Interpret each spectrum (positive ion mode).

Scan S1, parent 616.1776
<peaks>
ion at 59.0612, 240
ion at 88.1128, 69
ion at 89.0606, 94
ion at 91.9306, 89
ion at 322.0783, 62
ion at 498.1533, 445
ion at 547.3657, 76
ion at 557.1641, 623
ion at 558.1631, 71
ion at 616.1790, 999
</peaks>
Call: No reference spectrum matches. No formula scored well. Small ions: 89.0606 C4H9O2+, 88.1128 C5H14N+, 59.0612 C2H7N2+. Commonly read as 89.0606 (polyethylene glycol unit), though other structures fit. Retention 4.7 min.

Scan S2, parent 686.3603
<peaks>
ion at 73.0477, 690
ion at 91.0582, 999
ion at 167.0562, 408 = C5H11O6+
ion at 181.0264, 500 = C5H10O5P+
ion at 313.1205, 306 = C15H22O5P+
ion at 359.0277, 315
ion at 369.1837, 413 = C19H30O5P+
ion at 430.0910, 302
ion at 431.0861, 413
ion at 669.3316, 776 = C34H55O9P2+ (NH3 lost)
</peaks>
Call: Tentative composition C34H58NO9P2+. Retention 4.7 min.

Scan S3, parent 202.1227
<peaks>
ion at 173.0840, 14
ion at 174.0919, 414 = C11H12NO+ (C2H4 lost)
ion at 175.0953, 29
ion at 202.1232, 999 = precursor
</peaks>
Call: [M+H]+ of C13H15NO; best candidate, uncertain: 6-ethoxy-2,4-dimethylquinoline, CCOc1ccc2nc(C)cc(C)c2c1. Class: Quinolines and derivatives. Retention 4.6 min.
Chance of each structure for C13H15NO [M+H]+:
- 6-ethoxy-2,4-dimethylquinoline, CCOc1ccc2nc(C)cc(C)c2c1: 0.67
- something else: 0.33

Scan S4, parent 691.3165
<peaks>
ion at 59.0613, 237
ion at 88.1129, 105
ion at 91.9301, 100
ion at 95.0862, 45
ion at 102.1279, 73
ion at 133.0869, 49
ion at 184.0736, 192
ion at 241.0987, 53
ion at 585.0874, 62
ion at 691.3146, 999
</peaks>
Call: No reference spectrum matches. No formula scored well. Small ions: 102.1279 C6H16N+, 95.0862 C7H11+, 88.1129 C5H14N+, 59.0613 C2H7N2+. Retention 4.7 min.

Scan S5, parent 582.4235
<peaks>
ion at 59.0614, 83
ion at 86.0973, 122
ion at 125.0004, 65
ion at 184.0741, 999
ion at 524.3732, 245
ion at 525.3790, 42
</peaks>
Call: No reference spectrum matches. No formula scored well. Small ions: 86.0973 C5H12N+, 59.0614 C2H7N2+. Retention 4.7 min.

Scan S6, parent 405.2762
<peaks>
ion at 57.0709, 470 = C4H9+
ion at 71.0866, 508 = C5H11+
ion at 81.0706, 335 = C6H9+
ion at 82.9902, 275 = H4O3P+
ion at 83.0863, 208 = C6H11+
ion at 85.1022, 292 = C6H13+
ion at 95.0862, 443 = C7H11+
ion at 129.0187, 231
ion at 139.0160, 999 = C3H8O4P+
ion at 267.2696, 325 = C18H35O+
</peaks>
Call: Tentative composition C21H42O5P+. Retention 4.7 min.
Chance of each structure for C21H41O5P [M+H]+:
- CCCCCCCCCCCCCCCCCC(=O)OCC1COP(O)O1 (in silico): 0.17
- something else: 0.83

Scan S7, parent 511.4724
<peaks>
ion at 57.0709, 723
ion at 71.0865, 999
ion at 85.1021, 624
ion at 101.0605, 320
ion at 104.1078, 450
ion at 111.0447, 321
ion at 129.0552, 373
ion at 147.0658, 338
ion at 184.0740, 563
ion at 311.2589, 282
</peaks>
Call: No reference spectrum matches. No formula scored well. Small ions: 104.1078 C5H14NO+, 85.1021 C6H13+, 71.0865 C5H11+, 57.0709 C4H9+. Commonly read as 104.1078 (choline), though other structures fit. Retention 4.7 min.

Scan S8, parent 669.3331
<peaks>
ion at 59.0612, 443
ion at 73.0291, 133 = C3H5O2+
ion at 83.0498, 310 = C5H7O+
ion at 88.1126, 168
ion at 91.9334, 333
ion at 181.0269, 716 = C5H10O5P+
ion at 313.1208, 338 = C15H22O5P+
ion at 369.1833, 466 = C19H30O5P+
ion at 557.2073, 269 = C26H39O9P2+
ion at 669.3311, 999 = precursor
</peaks>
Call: Likely formula C34H54O9P2 ([M+H]+, ion C34H55O9P2+). A better scan would help confirm this. Retention 4.7 min.
Chance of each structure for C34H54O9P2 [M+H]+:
- COP(=O)(OCC1(CO)COP(=O)(Oc2ccc(C(C)(C)C)cc2C(C)(C)C)OC1)Oc1ccc(C(C)(C)C)cc1C(C)(C)C (in silico): 0.14
- something else: 0.86

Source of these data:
Organism: Homo sapiens
MS platform: Q-Exactive
Preparation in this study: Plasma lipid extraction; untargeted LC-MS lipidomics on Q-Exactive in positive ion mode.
Clinical group: normal control
Material: plasma
Method: positive mode LC-MS, Q-Exactive
Data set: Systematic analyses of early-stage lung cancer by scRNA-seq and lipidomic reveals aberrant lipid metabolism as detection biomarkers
